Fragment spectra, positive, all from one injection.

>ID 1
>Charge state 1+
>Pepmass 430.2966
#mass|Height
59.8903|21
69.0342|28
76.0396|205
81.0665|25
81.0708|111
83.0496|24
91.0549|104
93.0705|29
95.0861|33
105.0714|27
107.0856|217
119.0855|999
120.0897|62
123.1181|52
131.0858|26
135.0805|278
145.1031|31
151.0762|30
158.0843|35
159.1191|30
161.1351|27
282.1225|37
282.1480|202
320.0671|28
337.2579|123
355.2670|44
[M+H-2H2O]+ of C26H43NO6, probably glycohyocholic acid, CC(CCC(=O)NCC(=O)O)C1CCC2C3C(O)C(O)C4CC(O)CCC4(C)C3CCC12C. A better scan would help confirm this. (p = 0.80). It comes off at 3.7 min.
Peak assignments: 135.0805 C9H11O+; 119.0855 C9H11+; 107.0856 C8H11+; 91.0549 C7H7+; 81.0708 C6H9+; 76.0396 C2H6NO2+
Candidates for C26H43NO6 [M+H-2H2O]+, with the chance of each: glycohyocholic acid, CC(CCC(=O)NCC(=O)O)C1CCC2C3C(O)C(O)C4CC(O)CCC4(C)C3CCC12C 0.80; something else 0.20

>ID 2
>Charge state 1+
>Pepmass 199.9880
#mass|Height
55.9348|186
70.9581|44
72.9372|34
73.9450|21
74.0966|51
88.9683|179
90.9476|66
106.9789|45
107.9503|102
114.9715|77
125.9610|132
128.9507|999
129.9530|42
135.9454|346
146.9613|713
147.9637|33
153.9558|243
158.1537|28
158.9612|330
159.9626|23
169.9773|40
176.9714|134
Reads as inorganic or metal-containing ion. (p = 0.80). It comes off at 3.9 min.

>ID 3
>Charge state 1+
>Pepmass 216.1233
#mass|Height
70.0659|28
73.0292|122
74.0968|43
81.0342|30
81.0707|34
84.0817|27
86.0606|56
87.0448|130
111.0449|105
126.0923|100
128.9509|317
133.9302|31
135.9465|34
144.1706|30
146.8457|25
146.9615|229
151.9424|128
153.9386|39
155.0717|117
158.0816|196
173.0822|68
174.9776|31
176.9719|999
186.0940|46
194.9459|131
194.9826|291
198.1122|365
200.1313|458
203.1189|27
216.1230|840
Tentative composition C10H18NO4+. A better scan would help confirm this. Some main peaks are unassigned, so the spectrum may be mixed. It comes off at 3.7 min.

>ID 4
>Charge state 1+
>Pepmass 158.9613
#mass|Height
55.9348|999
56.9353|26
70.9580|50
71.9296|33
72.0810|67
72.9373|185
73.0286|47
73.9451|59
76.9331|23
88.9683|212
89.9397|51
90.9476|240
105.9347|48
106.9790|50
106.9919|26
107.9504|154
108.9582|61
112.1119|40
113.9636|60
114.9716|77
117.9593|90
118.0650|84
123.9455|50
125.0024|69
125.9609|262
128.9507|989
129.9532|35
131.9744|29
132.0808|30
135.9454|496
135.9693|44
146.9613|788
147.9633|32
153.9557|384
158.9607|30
Reads as inorganic or metal-containing ion. (p = 0.80). It comes off at 3.8 min.

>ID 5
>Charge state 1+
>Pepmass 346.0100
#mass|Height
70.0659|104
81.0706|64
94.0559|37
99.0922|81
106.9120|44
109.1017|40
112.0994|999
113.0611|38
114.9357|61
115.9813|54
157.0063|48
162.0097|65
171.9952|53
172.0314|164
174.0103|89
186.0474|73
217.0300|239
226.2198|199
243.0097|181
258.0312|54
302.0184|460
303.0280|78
Small ions: 99.0922 C5H11N2+, 81.0706 C6H9+, 70.0659 C4H8N+. It comes off at 4.1 min.

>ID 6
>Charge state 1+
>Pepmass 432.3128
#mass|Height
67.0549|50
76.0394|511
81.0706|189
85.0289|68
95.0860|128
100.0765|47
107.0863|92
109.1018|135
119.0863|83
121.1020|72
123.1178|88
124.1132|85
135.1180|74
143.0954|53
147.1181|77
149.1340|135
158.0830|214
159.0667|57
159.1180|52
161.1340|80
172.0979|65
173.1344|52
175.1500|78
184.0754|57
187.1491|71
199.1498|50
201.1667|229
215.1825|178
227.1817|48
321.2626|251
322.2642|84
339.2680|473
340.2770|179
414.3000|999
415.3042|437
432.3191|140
Likely Glycoursodeoxycholic acid, CC(CCC(=O)NCC(=O)O)C1CCC2C3C(O)CC4CC(O)CCC4(C)C3CCC12C or a close isomer (C26H43NO5, [M+H-H2O]+). (p = 0.90). It comes off at 4.1 min.
Peak assignments: 414.3000 C26H40NO3+ (loss of H2O); 340.2770 C24H36O+•; 339.2680 C24H35O+ (loss of C2H7NO3); 187.1491 C14H19+; 184.0754 C12H10NO+; 121.1020 C9H13+; 119.0863 C9H11+; 109.1018 C8H13+; 107.0863 C8H11+; 100.0765 C5H10NO+; 95.0860 C7H11+; 85.0289 C4H5O2+; 81.0706 C6H9+; 76.0394 C2H6NO2+; 67.0549 C5H7+
Candidates, with the chance of each: Glycoursodeoxycholic acid, CC(CCC(=O)NCC(=O)O)C1CCC2C3C(O)CC4CC(O)CCC4(C)C3CCC12C as [M+H-H2O]+ 0.35; CC(CCC(=O)NCC(=O)O)C1CCC2C3CC=C4CC(O)CCC4(C)C3CCC12C as [M+H]+ 0.09; glycodeoxycholic acid, CC(CCC(=O)NCC(=O)O)C1CCC2C3CCC4CC(O)CCC4(C)C3CC(O)C12C as [M+H-H2O]+ 0.08; Glycohyodeoxycholic acid, CC(CCC(=O)NCC(=O)O)C1CCC2C3CC(O)C4CC(O)CCC4(C)C3CCC12C as [M+H-H2O]+ 0.05; something else 0.43

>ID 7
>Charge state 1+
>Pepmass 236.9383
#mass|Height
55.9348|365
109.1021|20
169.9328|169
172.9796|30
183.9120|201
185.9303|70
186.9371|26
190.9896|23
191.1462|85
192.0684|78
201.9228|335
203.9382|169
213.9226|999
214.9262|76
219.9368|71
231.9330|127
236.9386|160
Reads as inorganic or metal-containing ion. (p = 0.80). It comes off at 4.1 min.

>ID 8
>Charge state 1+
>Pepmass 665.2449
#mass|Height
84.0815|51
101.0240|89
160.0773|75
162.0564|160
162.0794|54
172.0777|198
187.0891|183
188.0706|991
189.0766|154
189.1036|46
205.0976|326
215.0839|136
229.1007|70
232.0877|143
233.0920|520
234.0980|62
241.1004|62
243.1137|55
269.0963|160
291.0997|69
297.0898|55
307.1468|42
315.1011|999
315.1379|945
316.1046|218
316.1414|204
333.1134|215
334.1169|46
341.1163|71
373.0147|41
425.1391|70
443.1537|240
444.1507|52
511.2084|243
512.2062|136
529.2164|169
Small ions: 101.0240 C4H5O3+, 84.0815 C5H10N+. It comes off at 3.8 min.

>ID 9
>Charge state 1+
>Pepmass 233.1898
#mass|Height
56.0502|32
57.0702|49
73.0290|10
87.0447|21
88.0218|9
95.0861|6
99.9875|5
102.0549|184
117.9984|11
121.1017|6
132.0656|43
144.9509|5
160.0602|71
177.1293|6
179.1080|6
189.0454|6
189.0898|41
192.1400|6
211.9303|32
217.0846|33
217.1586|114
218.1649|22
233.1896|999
Tentative composition C16H25O+. The call may need more than this one scan. It comes off at 3.8 min.

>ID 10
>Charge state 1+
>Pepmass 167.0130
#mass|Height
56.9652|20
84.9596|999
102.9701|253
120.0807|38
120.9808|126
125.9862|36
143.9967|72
Reads as inorganic or metal-containing ion. (p = 0.80). It comes off at 3.7 min.

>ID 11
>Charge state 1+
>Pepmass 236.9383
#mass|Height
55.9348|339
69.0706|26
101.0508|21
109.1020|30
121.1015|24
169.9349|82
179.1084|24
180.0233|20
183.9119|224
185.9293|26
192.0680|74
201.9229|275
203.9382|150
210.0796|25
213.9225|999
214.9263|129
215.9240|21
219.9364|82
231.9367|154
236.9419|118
Reads as inorganic or metal-containing ion. (p = 0.80). It comes off at 3.7 min.

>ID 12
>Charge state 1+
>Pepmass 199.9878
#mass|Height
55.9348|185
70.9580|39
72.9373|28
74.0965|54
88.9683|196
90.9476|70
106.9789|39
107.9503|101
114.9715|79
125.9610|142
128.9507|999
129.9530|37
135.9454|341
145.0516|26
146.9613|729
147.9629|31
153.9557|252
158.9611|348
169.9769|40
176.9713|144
Reads as inorganic or metal-containing ion. (p = 0.80). It comes off at 3.7 min.

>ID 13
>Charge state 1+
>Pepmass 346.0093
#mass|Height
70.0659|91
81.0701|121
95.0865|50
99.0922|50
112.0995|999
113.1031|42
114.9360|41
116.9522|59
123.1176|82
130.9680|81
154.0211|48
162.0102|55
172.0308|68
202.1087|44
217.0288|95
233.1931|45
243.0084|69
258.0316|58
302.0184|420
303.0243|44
Losses from the precursor: CO2 to 302.0184. Small ions: 123.1176 C9H15+, 99.0922 C5H11N2+, 81.0701 C6H9+, 70.0659 C4H8N+. It comes off at 3.7 min.

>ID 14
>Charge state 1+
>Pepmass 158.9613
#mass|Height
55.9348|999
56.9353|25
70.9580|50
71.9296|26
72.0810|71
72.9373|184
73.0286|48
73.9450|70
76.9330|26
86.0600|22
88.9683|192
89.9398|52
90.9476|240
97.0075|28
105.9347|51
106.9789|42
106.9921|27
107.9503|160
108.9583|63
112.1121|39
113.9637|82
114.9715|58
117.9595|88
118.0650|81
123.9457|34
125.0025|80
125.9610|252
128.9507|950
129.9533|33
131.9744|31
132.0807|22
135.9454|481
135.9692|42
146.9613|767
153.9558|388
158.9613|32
Reads as inorganic or metal-containing ion. (p = 0.80). It comes off at 3.6 min.

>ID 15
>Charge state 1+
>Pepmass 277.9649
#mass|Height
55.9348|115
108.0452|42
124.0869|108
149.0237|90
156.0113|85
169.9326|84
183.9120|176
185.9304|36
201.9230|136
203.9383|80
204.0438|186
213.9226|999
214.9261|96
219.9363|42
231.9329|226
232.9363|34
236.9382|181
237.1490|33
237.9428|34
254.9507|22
Reads as inorganic or metal-containing ion. (p = 0.80). It comes off at 3.8 min.

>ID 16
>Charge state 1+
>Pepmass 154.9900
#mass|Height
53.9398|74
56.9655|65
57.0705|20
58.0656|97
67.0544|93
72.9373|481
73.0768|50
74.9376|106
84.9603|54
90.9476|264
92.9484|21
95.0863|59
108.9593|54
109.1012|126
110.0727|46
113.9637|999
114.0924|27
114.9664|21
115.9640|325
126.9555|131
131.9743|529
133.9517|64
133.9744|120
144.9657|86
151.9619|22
Reads as inorganic or metal-containing ion. (p = 0.80). It comes off at 3.9 min.

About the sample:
Sample origin: Homo sapiens
Instrument: Q Exactive
Preparation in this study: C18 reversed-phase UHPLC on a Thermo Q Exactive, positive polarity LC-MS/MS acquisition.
Method: C18 RP-UHPLC, positive mode, Q Exactive
Material: blood plasma
Title: ONR HumanStudy
MassIVE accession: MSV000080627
